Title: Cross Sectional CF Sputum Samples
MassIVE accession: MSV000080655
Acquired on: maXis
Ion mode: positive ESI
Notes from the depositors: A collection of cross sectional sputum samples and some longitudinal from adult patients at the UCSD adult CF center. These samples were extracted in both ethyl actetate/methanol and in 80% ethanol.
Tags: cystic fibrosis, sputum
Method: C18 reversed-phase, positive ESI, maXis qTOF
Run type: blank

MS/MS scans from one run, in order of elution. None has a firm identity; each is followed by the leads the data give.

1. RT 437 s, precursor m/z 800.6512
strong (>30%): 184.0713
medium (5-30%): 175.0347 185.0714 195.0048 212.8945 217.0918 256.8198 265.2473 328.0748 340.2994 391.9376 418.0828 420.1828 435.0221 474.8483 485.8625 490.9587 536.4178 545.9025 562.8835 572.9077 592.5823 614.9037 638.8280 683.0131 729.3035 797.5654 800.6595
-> Best ion formula, uncertain: C46H91NO7P+.

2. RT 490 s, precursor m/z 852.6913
strong (>30%): 184.0723
medium (5-30%): 86.0987 104.1051 135.0002 162.0530 165.9249 185.0756 186.0787 226.9489 264.8556 363.1617 364.9407 374.8197 399.1726 433.0587 496.3647 498.0802 522.8303 591.5468 598.9723 668.1014 674.5397 675.7535 [C46H95N2+] 681.5018 739.5605 [C41H78N3O6P+•] 789.9425 796.0274 797.6211
-> Best ion formula, uncertain: C49H95N3O6P+. Another ion of the same compound would help confirm this. (p = 0.63)

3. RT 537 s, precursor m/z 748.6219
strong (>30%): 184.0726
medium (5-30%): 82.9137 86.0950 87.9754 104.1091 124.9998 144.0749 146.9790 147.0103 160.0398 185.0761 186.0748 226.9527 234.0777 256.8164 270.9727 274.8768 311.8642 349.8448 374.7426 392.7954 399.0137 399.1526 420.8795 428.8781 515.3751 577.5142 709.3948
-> Probably PC O-34:0, C42H86NO7P, as [M+H]+. Much of the strong signal is not assigned to this ion.

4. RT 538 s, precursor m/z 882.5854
strong (>30%): 184.0723 605.5472 [C39H73O4+] 606.5568
medium (5-30%): 82.9446 124.1167 135.0024 140.0635 158.9952 185.0775 186.0791 198.8541 260.9327 272.0830 283.0188 298.0379 [C16H11O4P+•] 335.9709 371.9155 382.7586 386.1223 449.8358 578.9370 618.9764 743.8044 770.6017 775.2496 811.6498 822.6294 879.6860
-> Best ion formula, uncertain: C48H85NO11P+. (p = 0.57)

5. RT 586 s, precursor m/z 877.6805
strong (>30%): 184.0725
medium (5-30%): 86.1023 185.0791 206.8836 264.8520 310.8396 329.8084 348.9564 380.7774 402.8224 403.7367 436.7852 484.6835 525.8566 552.7084 605.5486 605.6063 618.7336 682.3158 750.5962 [C48H81NO3P+] 809.6306 [C50H86N2O4P+] 815.5884 815.6384 [C49H88N2O5P+] 816.5839 831.9993 845.5170 874.6672 877.6830 [precursor]
-> Tentatively the lipid SM 46:6;O3 (C51H93N2O7P, [M+H]+). (p = 0.57)
